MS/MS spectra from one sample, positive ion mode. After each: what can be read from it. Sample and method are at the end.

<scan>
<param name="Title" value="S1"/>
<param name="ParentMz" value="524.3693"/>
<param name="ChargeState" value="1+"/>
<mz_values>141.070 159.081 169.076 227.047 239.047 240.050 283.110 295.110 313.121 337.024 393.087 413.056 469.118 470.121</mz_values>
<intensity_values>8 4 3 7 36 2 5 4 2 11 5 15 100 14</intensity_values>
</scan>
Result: Ion formula C26H55NO7P+; adduct and structure open. Some main peaks are unassigned, so the spectrum may be mixed. It comes off at 1298 s.

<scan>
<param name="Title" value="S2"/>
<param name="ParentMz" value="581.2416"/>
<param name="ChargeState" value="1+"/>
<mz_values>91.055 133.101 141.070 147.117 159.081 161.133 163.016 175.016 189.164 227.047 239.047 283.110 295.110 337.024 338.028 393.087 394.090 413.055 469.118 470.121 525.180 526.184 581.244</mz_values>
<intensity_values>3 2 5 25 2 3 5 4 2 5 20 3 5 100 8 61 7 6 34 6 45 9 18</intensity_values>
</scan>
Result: Precursor loses C4H8 to 525.180. By mass alone: 147.117 C11H15+. Formula: undetermined. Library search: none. It comes off at 1284 s.

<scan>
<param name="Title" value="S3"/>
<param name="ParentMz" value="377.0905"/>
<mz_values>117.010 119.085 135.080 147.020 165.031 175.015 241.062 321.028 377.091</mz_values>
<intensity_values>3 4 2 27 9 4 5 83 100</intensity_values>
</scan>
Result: Likely calcium adduct ion: CaC17H21O7+. It comes off at 1236 s.

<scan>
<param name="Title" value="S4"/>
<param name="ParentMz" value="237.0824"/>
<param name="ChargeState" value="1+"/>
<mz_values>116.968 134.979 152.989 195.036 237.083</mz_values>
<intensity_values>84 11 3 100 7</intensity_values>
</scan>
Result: Likely calcium adduct ion: CaC8H21O3S+. It comes off at 1212 s.

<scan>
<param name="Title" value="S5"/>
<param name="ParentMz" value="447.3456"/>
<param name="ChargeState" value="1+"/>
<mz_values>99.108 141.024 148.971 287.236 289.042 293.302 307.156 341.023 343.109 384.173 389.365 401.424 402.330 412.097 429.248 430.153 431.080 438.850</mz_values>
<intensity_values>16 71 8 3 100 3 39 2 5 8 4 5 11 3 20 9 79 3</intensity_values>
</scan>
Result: Best ion formula, uncertain: C28H47O4+. Some main peaks are unassigned, so the spectrum may be mixed. It comes off at 1250 s.

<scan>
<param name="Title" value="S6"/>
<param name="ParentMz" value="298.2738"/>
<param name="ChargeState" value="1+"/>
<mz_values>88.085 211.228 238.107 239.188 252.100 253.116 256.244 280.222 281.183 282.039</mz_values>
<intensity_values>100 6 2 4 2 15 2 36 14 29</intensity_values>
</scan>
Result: Best ion formula, uncertain: C18H36NO2+. Some main peaks are unassigned, so the spectrum may be mixed. It comes off at 1195 s.

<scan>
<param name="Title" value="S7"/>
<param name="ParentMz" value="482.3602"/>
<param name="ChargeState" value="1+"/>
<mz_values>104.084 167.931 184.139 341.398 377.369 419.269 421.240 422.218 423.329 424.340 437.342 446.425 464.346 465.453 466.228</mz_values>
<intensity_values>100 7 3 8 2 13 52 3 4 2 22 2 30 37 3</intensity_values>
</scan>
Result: Ion formula C24H53NO6P+; adduct and structure open. A better scan would help confirm this. It comes off at 1210 s.

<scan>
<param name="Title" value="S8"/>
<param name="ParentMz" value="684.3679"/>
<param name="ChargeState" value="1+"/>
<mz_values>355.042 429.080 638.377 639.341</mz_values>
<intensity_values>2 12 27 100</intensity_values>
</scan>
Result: Reads as siloxane background ion. A better scan would help confirm this. It comes off at 1277 s.

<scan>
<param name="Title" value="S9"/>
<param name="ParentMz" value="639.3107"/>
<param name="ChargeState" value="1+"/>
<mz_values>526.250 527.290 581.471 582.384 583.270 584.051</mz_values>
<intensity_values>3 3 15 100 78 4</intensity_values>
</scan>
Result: Best ion formula, uncertain: C33H51O8P2+. The selected precursor is its M+2 isotope peak. It comes off at 1278 s.

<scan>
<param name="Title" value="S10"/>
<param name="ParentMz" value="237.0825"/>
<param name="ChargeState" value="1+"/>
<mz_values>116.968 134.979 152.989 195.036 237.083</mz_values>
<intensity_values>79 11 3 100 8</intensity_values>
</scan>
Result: Likely calcium adduct ion: CaC8H21O3S+. It comes off at 1311 s.

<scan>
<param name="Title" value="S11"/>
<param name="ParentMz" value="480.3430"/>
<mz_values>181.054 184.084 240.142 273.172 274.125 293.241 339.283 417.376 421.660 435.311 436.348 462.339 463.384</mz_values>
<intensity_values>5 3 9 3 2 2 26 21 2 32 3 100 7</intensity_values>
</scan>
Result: Ion formula C24H51NO6P+; adduct and structure open. A better scan would help confirm this. It comes off at 1227 s.

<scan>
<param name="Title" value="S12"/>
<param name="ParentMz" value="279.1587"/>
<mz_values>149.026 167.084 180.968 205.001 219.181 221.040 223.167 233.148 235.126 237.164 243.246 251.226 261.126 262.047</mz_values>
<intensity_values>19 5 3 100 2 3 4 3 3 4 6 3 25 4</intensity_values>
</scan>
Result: Ion formula C16H23O4+; adduct and structure open. A better scan would help confirm this. Some main peaks are unassigned, so the spectrum may be mixed. It comes off at 1202 s.

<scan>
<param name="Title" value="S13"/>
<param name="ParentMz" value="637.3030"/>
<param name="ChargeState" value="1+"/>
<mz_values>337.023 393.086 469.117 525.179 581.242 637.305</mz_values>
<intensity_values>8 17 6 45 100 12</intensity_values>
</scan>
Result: [M+H]+ of C33H50O8P2; best candidate, uncertain: CC(C)(C)c1ccc(OP2(=O)OCC3(CO2)COP(=O)(Oc2ccc(C(C)(C)C)cc2C(C)(C)C)OC3)c(C(C)(C)C)c1. A better scan would help confirm this. It comes off at 1270 s.
Peak formulas, by exact mass: 637.305 precursor; 581.242 C29H43O8P2+ (C4H8 lost); 525.179 C25H35O8P2+; 469.117 C21H27O8P2+; 393.086 C15H23O8P2+; 337.023 C11H15O8P2+
Candidates for C33H50O8P2 [M+H]+, with the chance of each: CC(C)(C)c1ccc(OP2(=O)OCC3(CO2)COP(=O)(Oc2ccc(C(C)(C)C)cc2C(C)(C)C)OC3)c(C(C)(C)C)c1: 0.59; none of these: 0.41

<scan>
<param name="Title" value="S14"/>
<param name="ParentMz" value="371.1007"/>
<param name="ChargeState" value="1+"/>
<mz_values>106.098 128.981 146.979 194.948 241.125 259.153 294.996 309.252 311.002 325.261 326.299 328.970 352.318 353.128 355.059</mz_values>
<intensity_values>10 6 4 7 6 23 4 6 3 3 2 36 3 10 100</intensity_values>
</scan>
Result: Reads as siloxane background ion. A better scan would help confirm this. It comes off at 1257 s.

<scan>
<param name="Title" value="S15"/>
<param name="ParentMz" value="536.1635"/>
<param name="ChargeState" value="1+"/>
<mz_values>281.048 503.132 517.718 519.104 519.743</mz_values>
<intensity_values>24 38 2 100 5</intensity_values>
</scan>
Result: Reads as siloxane background ion. A better scan would help confirm this. It comes off at 1321 s.

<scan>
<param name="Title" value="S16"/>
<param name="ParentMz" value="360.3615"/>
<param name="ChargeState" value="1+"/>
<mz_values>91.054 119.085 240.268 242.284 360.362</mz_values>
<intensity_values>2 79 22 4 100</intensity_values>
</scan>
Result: [M]+ of C25H46N; a weak lead is (4-ethylphenyl)methyl-dimethyl-tetradecylazanium, CCCCCCCCCCCCCC[N+](C)(C)Cc1ccc(CC)cc1 or something close to it. Class: Benzene and substituted derivatives. It comes off at 1270 s.
Peak formulas, by exact mass: 360.362 precursor; 242.284 C16H36N+; 240.268 C16H34N+; 119.085 C9H11+
Candidates for C25H46N [M]+, with the chance of each: (4-ethylphenyl)methyl-dimethyl-tetradecylazanium, CCCCCCCCCCCCCC[N+](C)(C)Cc1ccc(CC)cc1: 0.37; none of these: 0.63

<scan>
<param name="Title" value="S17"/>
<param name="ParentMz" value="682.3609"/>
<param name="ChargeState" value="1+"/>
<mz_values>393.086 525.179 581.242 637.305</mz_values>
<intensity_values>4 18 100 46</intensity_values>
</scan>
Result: Precursor loses C2H7N to 637.305. Candidate ion formulas, none certain: C31H56NO15+ (96% of fragment height). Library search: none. It comes off at 1271 s.

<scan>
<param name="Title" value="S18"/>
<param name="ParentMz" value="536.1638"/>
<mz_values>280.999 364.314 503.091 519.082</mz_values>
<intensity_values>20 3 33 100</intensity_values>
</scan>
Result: Reads as siloxane background ion. A better scan would help confirm this. It comes off at 1256 s.

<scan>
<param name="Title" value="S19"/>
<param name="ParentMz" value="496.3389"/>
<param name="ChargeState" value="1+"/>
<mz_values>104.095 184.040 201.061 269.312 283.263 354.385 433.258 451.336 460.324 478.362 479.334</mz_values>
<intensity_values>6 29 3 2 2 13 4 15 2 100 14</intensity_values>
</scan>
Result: Ion formula C24H51NO7P+; adduct and structure open. A better scan would help confirm this. Some main peaks are unassigned, so the spectrum may be mixed. It comes off at 1258 s.

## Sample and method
Source: Mus musculus
Mass spectrometer: LTQ Orbitrap Velos Pro
Method: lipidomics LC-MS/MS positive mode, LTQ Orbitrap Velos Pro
Time: 1 days
Material: lung
Title: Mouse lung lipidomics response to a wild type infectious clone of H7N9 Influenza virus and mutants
Tags: omics, lipidomics, H7N9
MassIVE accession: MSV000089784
